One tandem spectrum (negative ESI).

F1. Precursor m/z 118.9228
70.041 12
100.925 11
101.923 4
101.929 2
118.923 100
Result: Likely inorganic or metal-containing ion. A better scan would help confirm this. (p = 0.78) The spectrum may be mixed. tR 25.3 min. Energy setting: 21.5.

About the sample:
Species: Solanum lycopersicum
Instrument: Thermo Q Exactive Plus Orbitrap
Sample: treatment: control (no waterlogging); material: roots; strain: Moneymaker; method: C30 reversed phase, negative mode; extract: isopropanol/chloroform/methanol lipid extraction; chromatography: Reversed phase; Thermo Accucore C30 (150 x 2.1mm,2.6um)
Data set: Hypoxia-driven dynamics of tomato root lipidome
